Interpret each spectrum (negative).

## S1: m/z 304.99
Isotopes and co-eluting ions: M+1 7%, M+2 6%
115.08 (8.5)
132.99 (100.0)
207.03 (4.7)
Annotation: Reads as inorganic or metal-containing ion. (p = 0.65). Retention time: 7.7 min. Collision energy 35.

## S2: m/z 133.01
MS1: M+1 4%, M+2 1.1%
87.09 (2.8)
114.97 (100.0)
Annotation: Tentative composition C4H5O5-. Retention time: 7.7 min. Collision energy 35.

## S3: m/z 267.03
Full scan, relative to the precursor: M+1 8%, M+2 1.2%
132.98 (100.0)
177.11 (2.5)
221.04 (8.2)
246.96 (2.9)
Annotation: Reads as inorganic or metal-containing ion. (p = 0.65). Retention time: 7.8 min. Collision energy 35.

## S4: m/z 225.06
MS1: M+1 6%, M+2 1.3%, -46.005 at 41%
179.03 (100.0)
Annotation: Tentative composition C7H13O8-. Another ion of the same compound would help confirm this. Retention time: 7.9 min. Collision energy 35.

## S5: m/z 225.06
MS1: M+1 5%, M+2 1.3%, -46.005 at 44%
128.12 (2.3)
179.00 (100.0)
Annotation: Ion formula C7H13O8-; adduct and structure open. Another ion of the same compound would help confirm this. Retention time: 7.9 min. Collision energy 35.

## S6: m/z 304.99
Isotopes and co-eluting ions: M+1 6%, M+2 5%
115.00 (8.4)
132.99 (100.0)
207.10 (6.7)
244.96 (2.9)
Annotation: Reads as inorganic or metal-containing ion. (p = 0.65). Retention time: 8.0 min. Collision energy 35.

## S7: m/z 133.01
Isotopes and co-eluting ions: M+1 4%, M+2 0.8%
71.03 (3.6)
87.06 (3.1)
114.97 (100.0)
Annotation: Tentative composition C4H5O5-. Retention time: 8.1 min. Collision energy 35.

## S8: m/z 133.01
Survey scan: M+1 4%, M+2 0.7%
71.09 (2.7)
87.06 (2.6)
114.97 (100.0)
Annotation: Ion formula C4H5O5-; adduct and structure open. A better scan would help confirm this. Retention time: 8.1 min. Collision energy 35.

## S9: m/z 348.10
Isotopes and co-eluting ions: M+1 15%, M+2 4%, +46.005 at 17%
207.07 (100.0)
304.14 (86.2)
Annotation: Tentatively Ampicillin, CC1(C)SC2C(NC(=O)C(N)c3ccccc3)C(=O)N2C1C(=O)O or a related isomer (C16H19N3O4S, [M-H]-). A better scan would help confirm this. (p = 0.56). Retention time: 8.1 min. Collision energy 35.
Structure candidates for C16H19N3O4S [M-H]-, most likely first: Ampicillin, CC1(C)SC2C(NC(=O)C(N)c3ccccc3)C(=O)N2C1C(=O)O 0.56; CC1(C)SC2CN(NC(=O)Cc3ccccc3)C(=O)N2C1C(=O)O 0.06; Penicillin T, CC1(C)SC2C(NC(=O)Cc3ccc(N)cc3)C(=O)N2C1C(=O)O 0.06; cephradine, CC1=C(C(=O)O)N2C(=O)C(NC(=O)C(N)C3=CCC=CC3)C2SC1 0.04; something else 0.28

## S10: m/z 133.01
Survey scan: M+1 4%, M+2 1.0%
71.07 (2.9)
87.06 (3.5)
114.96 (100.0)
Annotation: Tentative composition C4H5O5-. A better scan would help confirm this. Retention time: 8.2 min. Collision energy 35.

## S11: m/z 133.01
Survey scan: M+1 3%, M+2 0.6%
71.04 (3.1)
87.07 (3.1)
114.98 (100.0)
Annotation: Ion formula C4H5O5-; adduct and structure open. A better scan would help confirm this. Retention time: 8.2 min. Collision energy 35.

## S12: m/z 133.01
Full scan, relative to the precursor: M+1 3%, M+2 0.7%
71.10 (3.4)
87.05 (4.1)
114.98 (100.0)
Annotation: Tentative composition C4H5O5-. Retention time: 8.3 min. Collision energy 35.

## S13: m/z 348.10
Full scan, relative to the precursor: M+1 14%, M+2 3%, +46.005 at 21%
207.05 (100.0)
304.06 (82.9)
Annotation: Tentatively Ampicillin, CC1(C)SC2C(NC(=O)C(N)c3ccccc3)C(=O)N2C1C(=O)O or a related isomer (C16H19N3O4S, [M-H]-). A better scan would help confirm this. (p = 0.68). Retention time: 8.3 min. Collision energy 35.
Structure candidates for C16H19N3O4S [M-H]-, most likely first: Ampicillin, CC1(C)SC2C(NC(=O)C(N)c3ccccc3)C(=O)N2C1C(=O)O 0.68; Penicillin T, CC1(C)SC2C(NC(=O)Cc3ccc(N)cc3)C(=O)N2C1C(=O)O 0.03; something else 0.29

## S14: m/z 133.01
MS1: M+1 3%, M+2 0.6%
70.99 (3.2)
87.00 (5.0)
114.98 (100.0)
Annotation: Tentative composition C4H5O5-. Retention time: 8.3 min. Collision energy 35.

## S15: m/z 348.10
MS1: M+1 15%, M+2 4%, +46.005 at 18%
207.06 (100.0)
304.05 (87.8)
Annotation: Tentatively Ampicillin, CC1(C)SC2C(NC(=O)C(N)c3ccccc3)C(=O)N2C1C(=O)O or a related isomer (C16H19N3O4S, [M-H]-). A better scan would help confirm this. (p = 0.68). Retention time: 8.4 min. Collision energy 35.
Structure candidates for C16H19N3O4S [M-H]-, most likely first: Ampicillin, CC1(C)SC2C(NC(=O)C(N)c3ccccc3)C(=O)N2C1C(=O)O 0.68; Penicillin T, CC1(C)SC2C(NC(=O)Cc3ccc(N)cc3)C(=O)N2C1C(=O)O 0.03; something else 0.29

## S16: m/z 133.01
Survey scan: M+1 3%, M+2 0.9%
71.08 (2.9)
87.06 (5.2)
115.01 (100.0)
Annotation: Tentative composition C4H5O5-. Retention time: 8.4 min. Collision energy 35.

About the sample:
Listed for the study as a whole: Jatropha curcas, blank sample
Acquired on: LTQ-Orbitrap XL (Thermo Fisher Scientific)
Sample metadata: isolate: KDRI2022_SE15_JC0004; tissue: fruit; dev stage: stage 4; organism: Jatropha curcas
Dataset: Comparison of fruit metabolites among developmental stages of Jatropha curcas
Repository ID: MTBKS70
